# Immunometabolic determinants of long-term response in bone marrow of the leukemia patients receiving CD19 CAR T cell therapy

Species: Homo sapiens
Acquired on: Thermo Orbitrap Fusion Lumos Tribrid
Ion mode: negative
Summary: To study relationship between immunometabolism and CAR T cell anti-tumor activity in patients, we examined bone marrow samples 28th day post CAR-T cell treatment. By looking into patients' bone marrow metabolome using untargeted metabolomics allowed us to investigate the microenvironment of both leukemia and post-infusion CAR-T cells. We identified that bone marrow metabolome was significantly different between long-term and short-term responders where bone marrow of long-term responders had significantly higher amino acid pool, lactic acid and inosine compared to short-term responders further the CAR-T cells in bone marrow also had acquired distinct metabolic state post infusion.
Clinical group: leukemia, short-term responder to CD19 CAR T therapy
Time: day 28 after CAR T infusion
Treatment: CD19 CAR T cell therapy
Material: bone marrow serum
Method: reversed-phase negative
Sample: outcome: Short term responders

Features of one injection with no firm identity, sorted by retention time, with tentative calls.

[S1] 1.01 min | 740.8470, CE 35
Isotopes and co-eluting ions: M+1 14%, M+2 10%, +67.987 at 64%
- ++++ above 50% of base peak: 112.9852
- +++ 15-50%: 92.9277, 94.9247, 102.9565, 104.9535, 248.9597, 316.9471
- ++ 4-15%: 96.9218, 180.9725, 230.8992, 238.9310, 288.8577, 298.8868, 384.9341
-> Probably not a sample metabolite as such: salt cluster ion, C11H11O22Na9K-. (p = 0.82)

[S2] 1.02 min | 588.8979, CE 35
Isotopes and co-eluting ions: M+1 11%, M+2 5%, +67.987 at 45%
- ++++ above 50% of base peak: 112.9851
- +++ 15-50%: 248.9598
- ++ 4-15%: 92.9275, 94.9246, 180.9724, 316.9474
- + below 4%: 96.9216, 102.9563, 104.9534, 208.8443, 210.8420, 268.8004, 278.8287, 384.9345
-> Reads as inorganic or metal-containing ion. (p = 0.80)

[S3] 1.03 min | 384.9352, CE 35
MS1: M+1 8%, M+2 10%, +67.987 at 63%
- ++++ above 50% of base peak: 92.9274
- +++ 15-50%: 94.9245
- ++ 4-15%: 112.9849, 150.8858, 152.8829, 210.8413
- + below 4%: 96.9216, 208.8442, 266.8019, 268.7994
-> Reads as inorganic or metal-containing ion. (p = 0.80)
